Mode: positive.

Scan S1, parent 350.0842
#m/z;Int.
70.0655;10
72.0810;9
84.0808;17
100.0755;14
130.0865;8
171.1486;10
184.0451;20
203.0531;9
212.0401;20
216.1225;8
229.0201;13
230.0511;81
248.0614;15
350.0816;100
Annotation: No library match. No confident formula. Low-mass fragments fit 130.0865 C6H12NO2+, 100.0755 C5H10NO+, 84.0808 C5H10N+, 72.0810 C4H10N+, 70.0655 C4H8N+. Elutes at 17 s.

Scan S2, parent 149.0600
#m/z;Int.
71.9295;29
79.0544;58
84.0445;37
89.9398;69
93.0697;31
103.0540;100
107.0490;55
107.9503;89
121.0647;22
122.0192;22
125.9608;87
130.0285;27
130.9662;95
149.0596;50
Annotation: C9H9O2+; most likely C9H8O2 as [M+H]+. No structure assigned. Elutes at 36 s.

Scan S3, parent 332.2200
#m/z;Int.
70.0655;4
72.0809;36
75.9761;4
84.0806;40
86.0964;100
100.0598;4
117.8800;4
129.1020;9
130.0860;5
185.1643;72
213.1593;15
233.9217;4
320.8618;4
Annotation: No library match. No confident formula. Low-mass fragments fit 129.1020 C6H13N2O+, 86.0964 C5H12N+, 84.0806 C5H10N+, 72.0809 C4H10N+. Elutes at 39 s.

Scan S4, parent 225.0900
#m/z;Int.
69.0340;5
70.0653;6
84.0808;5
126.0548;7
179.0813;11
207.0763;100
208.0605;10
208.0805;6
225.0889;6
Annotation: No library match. No confident formula. Low-mass fragments fit 70.0653 C4H8N+. Elutes at 88 s.

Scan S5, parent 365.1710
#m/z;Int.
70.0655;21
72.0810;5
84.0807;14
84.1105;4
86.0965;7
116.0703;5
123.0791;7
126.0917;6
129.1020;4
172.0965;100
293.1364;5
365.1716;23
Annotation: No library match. No confident formula. Low-mass fragments fit 172.0965 C8H14NO3+, 126.0917 C7H12NO+, 86.0965 C5H12N+, 84.0807 C5H10N+, 70.0655 C4H8N+. Elutes at 137 s.

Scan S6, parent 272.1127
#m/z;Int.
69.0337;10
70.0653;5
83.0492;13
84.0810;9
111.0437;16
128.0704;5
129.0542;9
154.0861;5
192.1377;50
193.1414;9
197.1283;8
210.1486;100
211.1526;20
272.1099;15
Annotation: Ion formula C12H18NO6+; adduct and structure open. A better scan would help confirm this. Elutes at 152 s.

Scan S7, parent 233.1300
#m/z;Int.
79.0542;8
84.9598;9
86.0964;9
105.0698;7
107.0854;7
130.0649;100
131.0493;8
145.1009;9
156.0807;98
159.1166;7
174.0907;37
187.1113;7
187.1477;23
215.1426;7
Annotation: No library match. No confident formula. Low-mass fragments fit 159.1166 C12H15+, 156.0807 C11H10N+, 145.1009 C11H13+, 130.0649 C9H8N+, 107.0854 C8H11+, 105.0698 C8H9+, 86.0964 C5H12N+, 79.0542 C6H7+. Elutes at 167 s.

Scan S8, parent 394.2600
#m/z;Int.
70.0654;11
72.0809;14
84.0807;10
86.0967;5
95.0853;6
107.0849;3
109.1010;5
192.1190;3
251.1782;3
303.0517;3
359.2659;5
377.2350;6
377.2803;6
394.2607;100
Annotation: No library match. Tentative formulas, best first: C19H40NO5S+ (score 0.14, explains 65%). Neutral losses: NH3 to 377.2350. Low-mass fragments fit 109.1010 C8H13+, 107.0849 C8H11+, 95.0853 C7H11+, 86.0967 C5H12N+, 84.0807 C5H10N+, 72.0809 C4H10N+, 70.0654 C4H8N+. Elutes at 209 s.

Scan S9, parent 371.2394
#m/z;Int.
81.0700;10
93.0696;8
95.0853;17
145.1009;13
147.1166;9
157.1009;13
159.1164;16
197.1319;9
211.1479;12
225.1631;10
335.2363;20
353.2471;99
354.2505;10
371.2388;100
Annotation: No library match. No confident formula. Low-mass fragments fit 159.1164 C12H15+, 157.1009 C12H13+, 147.1166 C11H15+, 145.1009 C11H13+, 95.0853 C7H11+, 93.0696 C7H9+, 81.0700 C6H9+. Elutes at 236 s.

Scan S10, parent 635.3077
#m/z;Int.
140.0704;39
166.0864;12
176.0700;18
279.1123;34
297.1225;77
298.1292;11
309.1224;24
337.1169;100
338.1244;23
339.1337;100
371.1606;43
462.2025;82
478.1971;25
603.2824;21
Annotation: C34H43N4O8+; most likely C34H42N4O8 as [M+H]+. No structure assigned. Elutes at 238 s.
Peak formulas, by exact mass: 140.0704 C7H10NO2+; 166.0864 C9H12NO2+; 176.0700 C10H10NO2+; 279.1123 C17H15N2O2+; 297.1225 C17H17N2O3+; 298.1292 C14H20NO6+; 309.1224 C18H17N2O3+; 337.1169 C19H17N2O4+; 338.1244 C16H20NO7+; 339.1337 C19H19N2O4+; 371.1606 C20H23N2O5+; 462.2025 C26H28N3O5+ (C8H15NO3 lost); 478.1971 C26H28N3O6+ (C8H15NO2 lost); 603.2824 C33H39N4O7+ (CH4O lost)
Possible structures for C34H42N4O8 [M+H]+ (probability): CCC1=C(C)C(=O)NC1Cc1[nH]c2c(c1C)C(=O)C(C(=O)OC)C2c1[nH]c(CC2NC(=O)C(CCO)=C2C)c(C)c1CCC(=O)O (in silico) (7%); C=CC1=C(C)C(Cc2[nH]c(C3c4[nH]c(CC5NC(=O)C(C)C5CCO)c(C)c4C(=O)C3C(=O)OC)c(CCC(=O)O)c2C)NC1=O (in silico) (3%); something else (90%)

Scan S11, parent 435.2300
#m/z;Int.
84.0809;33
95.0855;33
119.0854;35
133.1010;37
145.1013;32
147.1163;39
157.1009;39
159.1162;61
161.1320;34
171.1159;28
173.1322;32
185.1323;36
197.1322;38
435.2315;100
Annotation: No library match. Tentative formulas, best first: C23H35N2O4S+ (score 0.71, explains 100%). If right, neutral C23H34N2O4S, [M+H]+. If C23H35N2O4S+: main product ions: 197.1322 C15H17+, 185.1323 C14H17+, 173.1322 C13H17+, 171.1159 C13H15+, 161.1320 C12H17+, 159.1162 C12H15+, 157.1009 C12H13+, 147.1163 C11H15+, 145.1013 C11H13+, 133.1010 C10H13+, 119.0854 C9H11+, 95.0855 C7H11+, 84.0809 C5H10N+. Elutes at 252 s.

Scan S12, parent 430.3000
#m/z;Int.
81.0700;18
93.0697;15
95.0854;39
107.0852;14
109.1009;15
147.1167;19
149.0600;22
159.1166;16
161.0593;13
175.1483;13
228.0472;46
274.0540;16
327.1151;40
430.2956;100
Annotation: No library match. No confident formula. Low-mass fragments fit 159.1166 C12H15+, 147.1167 C11H15+, 109.1009 C8H13+, 107.0852 C8H11+, 95.0854 C7H11+, 93.0697 C7H9+, 81.0700 C6H9+. Elutes at 288 s.

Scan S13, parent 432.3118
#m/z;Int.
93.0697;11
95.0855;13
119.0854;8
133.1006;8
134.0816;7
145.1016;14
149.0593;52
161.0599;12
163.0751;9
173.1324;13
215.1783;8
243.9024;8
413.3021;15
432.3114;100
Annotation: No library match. Tentative formulas, best first: C26H42NO4+ (score 0.29, explains 75%). Low-mass fragments fit 173.1324 C13H17+, 145.1016 C11H13+, 134.0816 C5H12NO3+, 133.1006 C10H13+, 119.0854 C9H11+, 95.0855 C7H11+, 93.0697 C7H9+. Elutes at 301 s.

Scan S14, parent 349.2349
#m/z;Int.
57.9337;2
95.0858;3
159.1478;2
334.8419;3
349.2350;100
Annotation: Tentative composition C21H33O4+. A better scan would help confirm this. Elutes at 359 s.

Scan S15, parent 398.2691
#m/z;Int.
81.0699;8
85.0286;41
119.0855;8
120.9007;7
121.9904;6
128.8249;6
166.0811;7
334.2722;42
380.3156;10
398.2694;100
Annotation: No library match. Tentative formulas, best first: C25H36NO3+ (score 0.56, explains 58%). If right, neutral C25H35NO3, [M+H]+. If C25H36NO3+: peaks explained: 119.0855 C9H11+, 85.0286 C4H5O2+, 81.0699 C6H9+. Elutes at 377 s.

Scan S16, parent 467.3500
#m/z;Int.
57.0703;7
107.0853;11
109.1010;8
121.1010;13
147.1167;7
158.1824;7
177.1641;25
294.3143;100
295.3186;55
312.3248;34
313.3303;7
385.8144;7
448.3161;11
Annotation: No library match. No confident formula. Low-mass fragments fit 147.1167 C11H15+, 121.1010 C9H13+, 109.1010 C8H13+, 107.0853 C8H11+, 57.0703 C4H9+. Elutes at 421 s.

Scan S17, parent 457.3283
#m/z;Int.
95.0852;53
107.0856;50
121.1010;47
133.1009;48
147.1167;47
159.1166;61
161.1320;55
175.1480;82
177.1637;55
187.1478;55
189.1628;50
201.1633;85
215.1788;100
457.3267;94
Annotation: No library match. Tentative formulas, best first: C29H45O4+ (score 0.31, explains 96%). Low-mass fragments fit 161.1320 C12H17+, 159.1166 C12H15+, 147.1167 C11H15+, 133.1009 C10H13+, 121.1010 C9H13+, 107.0856 C8H11+, 95.0852 C7H11+. Elutes at 437 s.

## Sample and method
Species: Mus musculus
MS platform: Q Exactive
Sleep: ad libitum
Strain: C57BL/6N
Treatment: BBS (control)
Method: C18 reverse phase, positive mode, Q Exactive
Latitude and longitude as deposited: 42.06 N, 87.67 W
Extract: methanol-water (1:1)
Material: stool
Time: surgery
Data set: ONR Primary - Stool
